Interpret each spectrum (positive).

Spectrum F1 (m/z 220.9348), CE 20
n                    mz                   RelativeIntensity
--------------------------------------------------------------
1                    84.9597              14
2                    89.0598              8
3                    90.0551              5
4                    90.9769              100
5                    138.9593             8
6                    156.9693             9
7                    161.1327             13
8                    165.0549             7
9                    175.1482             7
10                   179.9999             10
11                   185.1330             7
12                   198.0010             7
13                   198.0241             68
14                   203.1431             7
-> No annotation.

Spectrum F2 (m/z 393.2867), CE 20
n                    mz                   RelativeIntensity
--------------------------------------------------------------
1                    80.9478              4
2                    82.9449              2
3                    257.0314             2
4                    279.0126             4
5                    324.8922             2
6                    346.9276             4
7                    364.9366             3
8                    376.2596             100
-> Ion formula probably C21H37N4O3+. This scan alone may not settle the call.
Peak formulas, by exact mass: 376.2596 C21H34N3O3+ (NH3 lost)

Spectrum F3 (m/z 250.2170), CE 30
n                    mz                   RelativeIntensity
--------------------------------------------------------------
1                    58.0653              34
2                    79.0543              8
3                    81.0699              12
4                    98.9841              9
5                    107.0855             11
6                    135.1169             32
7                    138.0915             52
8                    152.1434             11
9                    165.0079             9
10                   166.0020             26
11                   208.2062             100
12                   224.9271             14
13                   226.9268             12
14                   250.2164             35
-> Ion formula probably C16H28NO+. This scan alone may not settle the call.
Peak formulas, by exact mass: 58.0653 C3H8N+; 79.0543 C6H7+; 81.0699 C6H9+; 107.0855 C8H11+; 135.1169 C10H15+; 138.0915 C8H12NO+; 152.1434 C10H18N+ (C6H10O lost); 208.2062 C14H26N+ (C2H2O lost); 250.2164 C16H28NO+ (precursor)

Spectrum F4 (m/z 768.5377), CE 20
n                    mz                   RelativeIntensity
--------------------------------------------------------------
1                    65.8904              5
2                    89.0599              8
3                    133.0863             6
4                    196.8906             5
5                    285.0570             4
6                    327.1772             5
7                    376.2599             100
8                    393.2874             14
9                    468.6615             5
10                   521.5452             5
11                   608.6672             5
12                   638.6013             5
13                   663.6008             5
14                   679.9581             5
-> Low-mass fragments fit 133.0863 C6H13O3+, 89.0599 C4H9O2+.

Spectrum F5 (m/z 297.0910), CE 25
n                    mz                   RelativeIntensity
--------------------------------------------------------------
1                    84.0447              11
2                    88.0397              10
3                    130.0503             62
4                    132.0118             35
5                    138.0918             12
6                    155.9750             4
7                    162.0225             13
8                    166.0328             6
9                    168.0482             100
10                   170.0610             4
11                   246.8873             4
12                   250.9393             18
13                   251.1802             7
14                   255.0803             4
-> Candidate ion formulas, none certain: C13H17N2O4S+ (70% of fragment height). Losses from the precursor: C5H7NO3 to 168.0482. Low-mass fragments fit 138.0918 C8H12NO+, 130.0503 C5H8NO3+, 88.0397 C3H6NO2+, 84.0447 C4H6NO+.

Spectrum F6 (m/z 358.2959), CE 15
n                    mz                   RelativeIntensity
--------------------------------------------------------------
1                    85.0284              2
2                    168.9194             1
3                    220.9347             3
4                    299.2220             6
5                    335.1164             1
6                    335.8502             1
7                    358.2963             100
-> Ion formula probably C20H40NO4+.
Peak formulas, by exact mass: 85.0284 C4H5O2+; 299.2220 C17H31O4+ (C3H9N lost); 358.2963 C20H40NO4+ (precursor)

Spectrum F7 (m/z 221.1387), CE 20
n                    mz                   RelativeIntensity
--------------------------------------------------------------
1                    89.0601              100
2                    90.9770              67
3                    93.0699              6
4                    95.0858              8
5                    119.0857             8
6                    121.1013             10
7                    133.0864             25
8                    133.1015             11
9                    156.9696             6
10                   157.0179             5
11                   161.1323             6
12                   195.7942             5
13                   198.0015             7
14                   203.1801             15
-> C10H21O5+; most likely C10H20O5 as [M+H]+. No structure assigned. Likely class: Organooxygen compounds.
Peak formulas, by exact mass: 89.0601 C4H9O2+; 93.0699 C7H9+; 95.0858 C7H11+; 119.0857 C9H11+; 121.1013 C9H13+; 133.0864 C6H13O3+ (C4H8O2 lost)
Structure candidates for C10H20O5 [M+H]+, most likely first: 15-Crown-5, C1COCCOCCOCCOCCO1, p=38%; something else, p=62%

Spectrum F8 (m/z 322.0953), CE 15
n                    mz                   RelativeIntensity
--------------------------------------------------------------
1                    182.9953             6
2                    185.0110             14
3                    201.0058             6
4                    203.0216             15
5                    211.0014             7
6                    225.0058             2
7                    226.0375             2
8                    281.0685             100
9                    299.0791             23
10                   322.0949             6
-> Candidate ion formulas, none certain: C15H17ClN3O3+ (51% of fragment height); C14H17N3O4P+ (69% of fragment height).

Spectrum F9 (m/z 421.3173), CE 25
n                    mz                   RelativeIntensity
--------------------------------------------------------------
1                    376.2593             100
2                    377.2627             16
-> Ion formula probably C23H41N4O3+.
Peak formulas, by exact mass: 376.2593 C21H34N3O3+ (C2H7N lost)

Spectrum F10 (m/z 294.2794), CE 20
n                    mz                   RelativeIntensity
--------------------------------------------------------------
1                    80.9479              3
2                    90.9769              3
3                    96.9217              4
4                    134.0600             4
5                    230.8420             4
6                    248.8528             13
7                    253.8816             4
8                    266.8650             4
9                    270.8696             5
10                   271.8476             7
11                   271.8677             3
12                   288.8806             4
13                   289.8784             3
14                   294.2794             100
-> Unknown.

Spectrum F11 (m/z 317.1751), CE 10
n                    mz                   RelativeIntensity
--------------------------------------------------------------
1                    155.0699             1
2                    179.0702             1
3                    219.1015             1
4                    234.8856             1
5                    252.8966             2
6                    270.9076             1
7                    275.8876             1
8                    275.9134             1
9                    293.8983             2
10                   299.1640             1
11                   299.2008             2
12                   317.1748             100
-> Ion formula probably C19H25O4+.

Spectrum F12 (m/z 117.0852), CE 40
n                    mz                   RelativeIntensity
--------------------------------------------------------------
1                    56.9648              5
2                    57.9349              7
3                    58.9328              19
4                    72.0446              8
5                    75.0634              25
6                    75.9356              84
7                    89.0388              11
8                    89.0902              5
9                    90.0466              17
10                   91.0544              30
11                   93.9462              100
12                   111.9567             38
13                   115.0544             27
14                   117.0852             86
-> No confident match or formula.

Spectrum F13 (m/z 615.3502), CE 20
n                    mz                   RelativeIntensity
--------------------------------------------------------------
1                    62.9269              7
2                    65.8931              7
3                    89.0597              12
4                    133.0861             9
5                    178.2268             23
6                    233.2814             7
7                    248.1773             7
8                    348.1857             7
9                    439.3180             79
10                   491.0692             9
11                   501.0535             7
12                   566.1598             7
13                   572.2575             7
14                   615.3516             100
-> Losses from the precursor: C6H8O6 to 439.3180. Low-mass fragments fit 133.0861 C6H13O3+, 89.0597 C4H9O2+.

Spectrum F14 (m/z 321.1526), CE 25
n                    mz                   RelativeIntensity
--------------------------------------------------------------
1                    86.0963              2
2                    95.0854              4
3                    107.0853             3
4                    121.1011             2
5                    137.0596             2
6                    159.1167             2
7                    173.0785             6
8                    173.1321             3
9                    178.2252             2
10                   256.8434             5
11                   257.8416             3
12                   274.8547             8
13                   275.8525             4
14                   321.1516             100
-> Low-mass fragments fit 159.1167 C12H15+, 121.1011 C9H13+, 107.0853 C8H11+, 95.0854 C7H11+, 86.0963 C5H12N+. Commonly read as 86.0963 (leucine or isoleucine immonium), though other structures fit.

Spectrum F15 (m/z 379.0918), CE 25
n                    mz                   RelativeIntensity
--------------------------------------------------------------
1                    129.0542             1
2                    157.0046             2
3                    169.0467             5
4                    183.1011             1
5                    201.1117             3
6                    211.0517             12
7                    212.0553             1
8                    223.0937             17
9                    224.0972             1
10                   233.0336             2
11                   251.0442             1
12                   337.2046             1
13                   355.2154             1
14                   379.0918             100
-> Losses from the precursor: C6H10O4 to 233.0336.

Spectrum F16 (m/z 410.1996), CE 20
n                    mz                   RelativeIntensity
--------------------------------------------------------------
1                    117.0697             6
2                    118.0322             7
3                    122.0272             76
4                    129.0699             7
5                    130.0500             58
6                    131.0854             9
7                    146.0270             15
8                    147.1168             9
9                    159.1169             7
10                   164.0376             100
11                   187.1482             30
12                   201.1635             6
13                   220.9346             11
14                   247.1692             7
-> C21H32NO5S+; most likely C21H31NO5S as [M+H]+. No structure assigned.
Peak formulas, by exact mass: 117.0697 C9H9+; 118.0322 C4H8NOS+; 122.0272 C3H8NO2S+; 129.0699 C10H9+; 130.0500 C5H8NO3+; 131.0854 C10H11+; 146.0270 C5H8NO2S+; 147.1168 C11H15+; 159.1169 C12H15+; 164.0376 C5H10NO3S+; 187.1482 C14H19+; 201.1635 C15H21+; 247.1692 C16H23O2+
Structure candidates for C21H31NO5S [M+H]+, most likely first: CCCCCC=CC=CC=CC=CC(CC(=O)O)SCC(NC(C)=O)C(=O)O (in silico), p=20%; something else, p=80%

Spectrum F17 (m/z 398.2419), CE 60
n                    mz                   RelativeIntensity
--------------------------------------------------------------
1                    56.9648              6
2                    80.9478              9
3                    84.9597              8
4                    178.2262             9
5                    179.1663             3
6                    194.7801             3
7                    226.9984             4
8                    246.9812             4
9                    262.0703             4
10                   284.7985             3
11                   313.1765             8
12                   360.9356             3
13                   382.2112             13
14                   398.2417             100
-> Ion formula probably C21H33N3NaO3+. This ion alone may not settle the call.

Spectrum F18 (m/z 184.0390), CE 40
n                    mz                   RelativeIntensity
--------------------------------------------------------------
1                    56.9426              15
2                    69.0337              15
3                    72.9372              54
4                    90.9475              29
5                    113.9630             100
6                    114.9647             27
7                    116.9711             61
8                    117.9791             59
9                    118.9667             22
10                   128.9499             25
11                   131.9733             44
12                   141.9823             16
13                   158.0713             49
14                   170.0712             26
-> Reads as inorganic or metal-containing ion.

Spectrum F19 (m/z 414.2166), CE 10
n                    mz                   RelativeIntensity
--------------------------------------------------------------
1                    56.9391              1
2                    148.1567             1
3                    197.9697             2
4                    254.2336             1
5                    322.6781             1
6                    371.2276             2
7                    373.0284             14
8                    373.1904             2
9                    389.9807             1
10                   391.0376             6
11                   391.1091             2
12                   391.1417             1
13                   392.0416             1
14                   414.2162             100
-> Ion formula probably C21H33KN3O3+. This ion alone may not settle the call.

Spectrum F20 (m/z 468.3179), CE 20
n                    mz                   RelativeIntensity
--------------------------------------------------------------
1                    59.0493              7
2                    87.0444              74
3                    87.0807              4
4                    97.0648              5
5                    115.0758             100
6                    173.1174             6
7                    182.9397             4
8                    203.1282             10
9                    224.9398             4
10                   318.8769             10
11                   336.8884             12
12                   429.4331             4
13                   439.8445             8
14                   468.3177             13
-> C22H46NO9+; most likely C22H42O9 as [M+NH4]+. No structure assigned.
Peak formulas, by exact mass: 59.0493 C3H7O+; 87.0444 C4H7O2+; 97.0648 C6H9O+; 115.0758 C6H11O2+; 173.1174 C9H17O3+; 203.1282 C10H19O4+; 468.3177 C22H46NO9+ (precursor)

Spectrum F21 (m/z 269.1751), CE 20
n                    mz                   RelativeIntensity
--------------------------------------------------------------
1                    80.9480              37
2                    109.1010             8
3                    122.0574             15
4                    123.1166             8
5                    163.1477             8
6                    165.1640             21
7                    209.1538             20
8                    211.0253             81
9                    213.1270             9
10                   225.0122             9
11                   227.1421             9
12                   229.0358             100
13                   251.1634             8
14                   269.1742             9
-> Ion formula probably C15H25O4+. Much of the strong signal is not assigned to this ion.

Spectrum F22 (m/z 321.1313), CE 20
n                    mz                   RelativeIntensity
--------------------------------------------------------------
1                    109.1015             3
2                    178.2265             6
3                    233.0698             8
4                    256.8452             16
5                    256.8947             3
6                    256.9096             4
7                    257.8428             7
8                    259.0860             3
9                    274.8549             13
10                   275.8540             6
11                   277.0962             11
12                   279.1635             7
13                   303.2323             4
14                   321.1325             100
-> Low-mass fragments fit 109.1015 C8H13+.

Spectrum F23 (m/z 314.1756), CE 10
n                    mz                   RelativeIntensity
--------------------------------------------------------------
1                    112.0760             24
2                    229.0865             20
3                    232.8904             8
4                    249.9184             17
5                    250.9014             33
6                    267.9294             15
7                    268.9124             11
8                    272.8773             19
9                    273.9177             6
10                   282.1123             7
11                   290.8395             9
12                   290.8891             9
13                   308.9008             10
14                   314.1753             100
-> Ion formula probably C19H24NO3+.

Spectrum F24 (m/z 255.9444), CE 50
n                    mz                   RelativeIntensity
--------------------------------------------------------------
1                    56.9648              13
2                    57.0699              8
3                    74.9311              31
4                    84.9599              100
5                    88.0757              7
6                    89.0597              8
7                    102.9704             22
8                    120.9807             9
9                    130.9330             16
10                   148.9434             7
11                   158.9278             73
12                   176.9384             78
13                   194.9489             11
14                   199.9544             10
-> Reads as inorganic or metal-containing ion.

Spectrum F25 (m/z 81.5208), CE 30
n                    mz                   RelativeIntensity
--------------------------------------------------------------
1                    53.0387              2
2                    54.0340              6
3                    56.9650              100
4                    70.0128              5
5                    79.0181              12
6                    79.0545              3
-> No confident match or formula.

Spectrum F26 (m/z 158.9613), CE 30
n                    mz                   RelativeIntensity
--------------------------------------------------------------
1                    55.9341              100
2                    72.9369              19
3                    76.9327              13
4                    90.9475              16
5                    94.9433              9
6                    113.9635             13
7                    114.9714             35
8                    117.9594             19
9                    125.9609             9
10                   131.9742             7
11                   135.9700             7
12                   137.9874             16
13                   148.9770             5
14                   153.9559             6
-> Reads as inorganic or metal-containing ion.

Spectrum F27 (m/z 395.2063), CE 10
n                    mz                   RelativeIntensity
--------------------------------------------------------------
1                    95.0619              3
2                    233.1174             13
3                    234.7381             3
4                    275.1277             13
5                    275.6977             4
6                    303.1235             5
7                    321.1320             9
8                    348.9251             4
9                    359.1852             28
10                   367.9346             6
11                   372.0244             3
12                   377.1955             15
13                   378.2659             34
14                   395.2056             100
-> Losses from the precursor: H2O to 377.1955, 2 H2O to 359.1852.

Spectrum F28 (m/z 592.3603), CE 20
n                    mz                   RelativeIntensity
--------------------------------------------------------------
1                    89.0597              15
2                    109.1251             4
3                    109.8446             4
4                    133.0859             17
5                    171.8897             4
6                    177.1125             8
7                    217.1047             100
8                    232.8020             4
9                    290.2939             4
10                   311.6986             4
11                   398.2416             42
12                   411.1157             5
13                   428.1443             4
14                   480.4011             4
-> Low-mass fragments fit 133.0859 C6H13O3+, 89.0597 C4H9O2+. Commonly read as 133.0859 (polyethylene glycol unit), 89.0597 (polyethylene glycol unit), though other structures fit.

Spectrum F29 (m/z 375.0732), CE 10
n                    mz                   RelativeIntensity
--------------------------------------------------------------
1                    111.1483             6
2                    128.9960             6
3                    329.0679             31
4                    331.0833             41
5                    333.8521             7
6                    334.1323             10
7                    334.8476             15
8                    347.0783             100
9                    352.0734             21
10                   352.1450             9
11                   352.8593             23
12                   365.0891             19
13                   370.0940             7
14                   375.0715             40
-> Losses from the precursor: CO to 347.0783, CO2 to 331.0833, CH2O2 to 329.0679.

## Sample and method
Study organism: Homo sapiens
Data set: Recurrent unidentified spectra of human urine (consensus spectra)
